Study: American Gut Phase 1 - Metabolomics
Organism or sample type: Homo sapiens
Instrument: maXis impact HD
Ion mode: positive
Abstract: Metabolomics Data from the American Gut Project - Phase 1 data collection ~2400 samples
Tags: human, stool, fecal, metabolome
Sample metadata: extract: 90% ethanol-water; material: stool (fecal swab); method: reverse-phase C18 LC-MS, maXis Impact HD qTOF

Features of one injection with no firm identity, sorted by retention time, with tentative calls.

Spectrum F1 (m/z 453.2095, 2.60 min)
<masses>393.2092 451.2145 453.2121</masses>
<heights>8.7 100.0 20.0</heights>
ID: The ion is C18H38KO10+. Another ion of the same compound would help confirm this. Some main peaks are unassigned, so the spectrum may be mixed.

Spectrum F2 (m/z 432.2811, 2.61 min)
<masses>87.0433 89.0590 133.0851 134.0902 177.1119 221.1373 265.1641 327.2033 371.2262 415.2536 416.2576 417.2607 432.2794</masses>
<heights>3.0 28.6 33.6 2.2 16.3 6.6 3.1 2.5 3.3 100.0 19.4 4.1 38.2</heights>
<ann>"" "C4H9O2+" "C6H13O3+" "" "" "C10H21O5+" "" "" "" "C18H39O10+" "" "" "C18H42NO10+ (precursor)"</ann>
ID: [M+NH4]+ of C18H38O10, probably Nonaethylene glycol, OCCOCCOCCOCCOCCOCCOCCOCCOCCO. Class: Organooxygen compounds.
Possible structures for C18H38O10 [M+NH4]+ (probability): Nonaethylene glycol, OCCOCCOCCOCCOCCOCCOCCOCCOCCO (0.87); other (0.13)

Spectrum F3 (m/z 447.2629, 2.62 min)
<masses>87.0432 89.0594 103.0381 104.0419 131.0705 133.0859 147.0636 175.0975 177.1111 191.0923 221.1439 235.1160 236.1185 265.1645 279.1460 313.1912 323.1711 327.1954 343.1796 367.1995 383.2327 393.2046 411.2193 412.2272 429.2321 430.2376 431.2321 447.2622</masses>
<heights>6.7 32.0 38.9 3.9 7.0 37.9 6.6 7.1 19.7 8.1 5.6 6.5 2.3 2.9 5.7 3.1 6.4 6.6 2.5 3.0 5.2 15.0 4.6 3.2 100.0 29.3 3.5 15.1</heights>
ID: Small ions: 133.0859 C6H13O3+, 131.0705 C6H11O3+, 103.0381 C4H7O3+, 89.0594 C4H9O2+, 87.0432 C4H7O2+. Often a marker: 133.0859 (polyethylene glycol unit), 89.0594 (polyethylene glycol unit); isomers are possible. No formula scored well. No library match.

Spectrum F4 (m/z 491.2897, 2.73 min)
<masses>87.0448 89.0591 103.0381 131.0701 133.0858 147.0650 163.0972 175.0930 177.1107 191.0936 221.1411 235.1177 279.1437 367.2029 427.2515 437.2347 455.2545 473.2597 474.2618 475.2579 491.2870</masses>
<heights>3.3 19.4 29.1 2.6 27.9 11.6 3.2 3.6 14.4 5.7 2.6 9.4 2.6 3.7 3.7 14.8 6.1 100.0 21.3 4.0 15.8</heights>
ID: Tentative composition C28H44O5P+. This spectrum alone may not be enough to confirm it.

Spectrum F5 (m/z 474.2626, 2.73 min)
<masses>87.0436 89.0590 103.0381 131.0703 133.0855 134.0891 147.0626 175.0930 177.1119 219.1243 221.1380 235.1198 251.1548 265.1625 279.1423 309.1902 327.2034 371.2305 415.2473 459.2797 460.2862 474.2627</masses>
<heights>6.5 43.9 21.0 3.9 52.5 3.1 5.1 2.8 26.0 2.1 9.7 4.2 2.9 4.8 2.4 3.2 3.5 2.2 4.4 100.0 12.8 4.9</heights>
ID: Small ions: 103.0381 C4H7O3+, 89.0590 C4H9O2+, 87.0436 C4H7O2+. Often a marker: 89.0590 (polyethylene glycol unit); isomers are possible. No formula scored well. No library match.

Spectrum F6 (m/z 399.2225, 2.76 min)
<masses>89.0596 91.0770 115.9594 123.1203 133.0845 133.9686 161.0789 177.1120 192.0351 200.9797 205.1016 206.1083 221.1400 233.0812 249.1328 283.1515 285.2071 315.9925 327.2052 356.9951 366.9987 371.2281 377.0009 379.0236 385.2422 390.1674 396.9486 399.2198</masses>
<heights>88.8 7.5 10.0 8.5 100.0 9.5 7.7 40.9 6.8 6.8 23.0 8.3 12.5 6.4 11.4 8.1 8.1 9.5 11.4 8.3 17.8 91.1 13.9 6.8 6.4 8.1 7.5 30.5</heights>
<ann>"C4H9O2+" "" "" "" "" "" "" "" "" "" "C16H13+" "" "" "" "C11H21O6+" "" "C16H29O4+" "" "" "" "" "C16H35O9+" "" "" "" "" "" "C17H35O10+ (precursor)"</ann>
ID: Tentative composition C17H35O10+.
Possible structures for C17H34O10 [M+H]+ (probability): O=C(O)CCOCCOCCOCCOCCOCCOCCOCCO (0.38); other (0.62)

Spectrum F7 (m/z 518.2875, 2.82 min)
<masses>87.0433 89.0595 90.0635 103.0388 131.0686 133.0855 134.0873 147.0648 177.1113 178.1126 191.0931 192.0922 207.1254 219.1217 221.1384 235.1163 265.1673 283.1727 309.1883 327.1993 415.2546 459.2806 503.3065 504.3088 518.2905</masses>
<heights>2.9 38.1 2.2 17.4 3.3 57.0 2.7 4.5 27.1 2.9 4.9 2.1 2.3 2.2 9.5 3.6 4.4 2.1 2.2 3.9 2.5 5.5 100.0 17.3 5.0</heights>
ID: Small ions: 103.0388 C4H7O3+, 89.0595 C4H9O2+. Often a marker: 89.0595 (polyethylene glycol unit); isomers are possible. No formula scored well. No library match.

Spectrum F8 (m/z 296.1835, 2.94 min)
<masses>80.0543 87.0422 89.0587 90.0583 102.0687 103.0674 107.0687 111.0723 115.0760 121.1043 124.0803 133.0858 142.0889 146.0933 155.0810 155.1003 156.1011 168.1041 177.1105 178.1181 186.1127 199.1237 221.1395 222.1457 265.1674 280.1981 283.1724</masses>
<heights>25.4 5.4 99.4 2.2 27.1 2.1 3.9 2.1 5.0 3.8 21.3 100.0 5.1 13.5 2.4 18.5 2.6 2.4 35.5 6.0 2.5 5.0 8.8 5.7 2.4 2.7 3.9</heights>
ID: Small ions: 115.0760 C6H11O2+, 89.0587 C4H9O2+. Often a marker: 89.0587 (polyethylene glycol unit); isomers are possible. No formula scored well. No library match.

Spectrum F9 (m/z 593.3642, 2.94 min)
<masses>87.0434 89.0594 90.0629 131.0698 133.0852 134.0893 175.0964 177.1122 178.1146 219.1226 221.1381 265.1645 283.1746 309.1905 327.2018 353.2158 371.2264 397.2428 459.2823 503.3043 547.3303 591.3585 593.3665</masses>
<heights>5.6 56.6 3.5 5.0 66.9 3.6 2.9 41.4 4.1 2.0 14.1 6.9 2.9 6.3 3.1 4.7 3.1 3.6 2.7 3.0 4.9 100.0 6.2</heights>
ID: Small ions: 89.0594 C4H9O2+, 87.0434 C4H7O2+. Often a marker: 89.0594 (polyethylene glycol unit); isomers are possible. No formula scored well. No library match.

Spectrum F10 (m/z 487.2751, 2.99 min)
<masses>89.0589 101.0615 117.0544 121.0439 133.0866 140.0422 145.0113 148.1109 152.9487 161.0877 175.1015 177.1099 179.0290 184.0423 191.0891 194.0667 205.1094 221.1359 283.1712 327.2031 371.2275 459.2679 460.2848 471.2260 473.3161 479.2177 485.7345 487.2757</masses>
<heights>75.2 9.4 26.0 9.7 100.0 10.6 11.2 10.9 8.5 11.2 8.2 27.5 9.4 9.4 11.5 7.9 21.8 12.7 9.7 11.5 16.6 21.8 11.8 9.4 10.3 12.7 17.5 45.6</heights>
<ann>"C4H9O2+" "" "C5H9O3+" "" "C6H13O3+" "" "" "" "" "" "" "" "" "" "" "" "" "" "" "" "C16H35O9+" "" "" "" "" "" "" "C21H43O12+ (precursor)"</ann>
ID: The ion is C21H43O12+. This scan alone may not settle the call.
Possible structures for C21H42O12 [M+H]+ (probability): O=C(O)CCOCCOCCOCCOCCOCCOCCOCCOCCOCCO (0.15); C1COCCOCOCCOCCOCCOCOCCOCCOCOCCOCCO1 (0.04); COC(=O)COCCOCCOCCOCCOCCOCCOCCOCCOCCO (0.03); other (0.78)

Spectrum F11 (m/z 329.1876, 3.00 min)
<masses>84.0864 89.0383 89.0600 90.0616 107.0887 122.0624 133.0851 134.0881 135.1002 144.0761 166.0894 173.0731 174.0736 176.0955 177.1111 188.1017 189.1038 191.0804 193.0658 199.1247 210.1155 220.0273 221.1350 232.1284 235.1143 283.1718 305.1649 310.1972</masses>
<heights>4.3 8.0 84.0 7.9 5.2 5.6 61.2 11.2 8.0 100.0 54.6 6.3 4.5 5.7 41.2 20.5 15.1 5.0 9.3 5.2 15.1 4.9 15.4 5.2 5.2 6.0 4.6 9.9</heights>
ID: Small ions: 89.0600 C4H9O2+, 89.0383 C7H5+. Often a marker: 89.0600 (polyethylene glycol unit); isomers are possible. No formula scored well. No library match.

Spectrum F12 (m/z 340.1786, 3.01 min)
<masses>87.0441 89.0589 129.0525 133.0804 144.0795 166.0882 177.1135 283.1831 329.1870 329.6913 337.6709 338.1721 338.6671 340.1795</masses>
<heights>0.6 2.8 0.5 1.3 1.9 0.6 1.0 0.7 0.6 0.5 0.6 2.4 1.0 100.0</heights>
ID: Small ions: 89.0589 C4H9O2+, 87.0441 C4H7O2+. Often a marker: 89.0589 (polyethylene glycol unit); isomers are possible. No formula scored well. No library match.

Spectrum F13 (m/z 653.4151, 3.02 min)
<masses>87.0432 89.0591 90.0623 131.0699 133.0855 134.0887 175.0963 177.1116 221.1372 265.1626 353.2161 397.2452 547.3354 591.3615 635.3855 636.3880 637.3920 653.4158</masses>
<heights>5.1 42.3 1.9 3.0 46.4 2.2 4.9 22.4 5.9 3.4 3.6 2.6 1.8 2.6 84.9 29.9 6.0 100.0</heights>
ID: Small ions: 89.0591 C4H9O2+, 87.0432 C4H7O2+. Often a marker: 89.0591 (polyethylene glycol unit); isomers are possible. No formula scored well. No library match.

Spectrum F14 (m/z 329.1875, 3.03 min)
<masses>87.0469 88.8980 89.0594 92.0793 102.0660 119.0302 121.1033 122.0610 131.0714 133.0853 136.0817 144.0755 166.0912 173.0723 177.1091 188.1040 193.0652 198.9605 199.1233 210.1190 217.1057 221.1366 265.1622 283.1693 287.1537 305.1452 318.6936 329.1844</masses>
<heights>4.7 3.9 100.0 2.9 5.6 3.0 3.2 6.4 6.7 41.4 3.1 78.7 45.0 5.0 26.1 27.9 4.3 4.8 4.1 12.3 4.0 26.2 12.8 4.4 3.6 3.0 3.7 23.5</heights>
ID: Small ions: 144.0755 C5H10N3O2+, 89.0594 C4H9O2+. Often a marker: 89.0594 (polyethylene glycol unit); isomers are possible. No formula scored well. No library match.

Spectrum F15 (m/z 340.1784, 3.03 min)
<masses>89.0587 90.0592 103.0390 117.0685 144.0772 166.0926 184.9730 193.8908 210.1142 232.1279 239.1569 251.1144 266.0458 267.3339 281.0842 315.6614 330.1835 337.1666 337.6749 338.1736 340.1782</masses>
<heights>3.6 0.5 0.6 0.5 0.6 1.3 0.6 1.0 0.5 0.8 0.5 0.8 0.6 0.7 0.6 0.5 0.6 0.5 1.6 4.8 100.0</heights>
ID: Small ions: 103.0390 C4H7O3+, 89.0587 C4H9O2+. Often a marker: 89.0587 (polyethylene glycol unit); isomers are possible. No formula scored well. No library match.

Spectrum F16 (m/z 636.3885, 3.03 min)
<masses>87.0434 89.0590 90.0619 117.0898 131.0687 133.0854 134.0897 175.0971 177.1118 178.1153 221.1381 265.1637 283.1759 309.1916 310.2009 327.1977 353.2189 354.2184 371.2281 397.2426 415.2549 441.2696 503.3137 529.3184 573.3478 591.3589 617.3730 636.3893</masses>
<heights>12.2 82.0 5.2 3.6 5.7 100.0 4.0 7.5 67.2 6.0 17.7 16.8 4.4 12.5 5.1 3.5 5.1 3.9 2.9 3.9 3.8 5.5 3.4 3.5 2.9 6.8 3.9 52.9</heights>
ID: Small ions: 89.0590 C4H9O2+, 87.0434 C4H7O2+. Often a marker: 89.0590 (polyethylene glycol unit); isomers are possible. No formula scored well. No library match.

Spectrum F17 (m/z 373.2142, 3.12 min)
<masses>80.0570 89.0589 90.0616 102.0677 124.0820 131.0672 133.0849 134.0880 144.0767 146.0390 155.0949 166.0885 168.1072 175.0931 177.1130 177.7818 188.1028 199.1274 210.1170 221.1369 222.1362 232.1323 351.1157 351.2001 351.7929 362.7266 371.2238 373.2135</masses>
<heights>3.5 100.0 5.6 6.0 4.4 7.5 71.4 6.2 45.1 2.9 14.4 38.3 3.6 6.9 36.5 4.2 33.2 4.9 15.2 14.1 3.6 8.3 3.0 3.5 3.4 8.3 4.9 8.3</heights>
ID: Probably not a sample metabolite as such: magnesium adduct ion, MgC11H33N4O8+.

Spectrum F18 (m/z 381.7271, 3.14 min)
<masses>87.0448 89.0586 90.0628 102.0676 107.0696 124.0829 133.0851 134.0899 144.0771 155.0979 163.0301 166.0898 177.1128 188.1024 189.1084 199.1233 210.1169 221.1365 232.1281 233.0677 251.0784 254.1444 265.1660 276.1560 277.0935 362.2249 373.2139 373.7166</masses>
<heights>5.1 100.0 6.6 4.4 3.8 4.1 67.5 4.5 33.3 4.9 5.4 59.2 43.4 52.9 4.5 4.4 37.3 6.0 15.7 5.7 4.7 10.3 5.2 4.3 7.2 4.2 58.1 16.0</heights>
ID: Small ions: 89.0586 C4H9O2+, 87.0448 C4H7O2+. Often a marker: 89.0586 (polyethylene glycol unit); isomers are possible. No formula scored well. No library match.

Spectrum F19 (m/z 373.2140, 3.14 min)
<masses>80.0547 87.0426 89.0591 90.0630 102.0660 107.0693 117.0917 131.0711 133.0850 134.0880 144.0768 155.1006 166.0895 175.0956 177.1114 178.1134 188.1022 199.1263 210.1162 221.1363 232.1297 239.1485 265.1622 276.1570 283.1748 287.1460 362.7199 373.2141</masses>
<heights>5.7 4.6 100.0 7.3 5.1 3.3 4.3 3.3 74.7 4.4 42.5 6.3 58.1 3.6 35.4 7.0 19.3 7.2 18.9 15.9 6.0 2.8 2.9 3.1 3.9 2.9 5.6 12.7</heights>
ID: Probably not a sample metabolite as such: magnesium adduct ion, MgC11H33N4O8+.
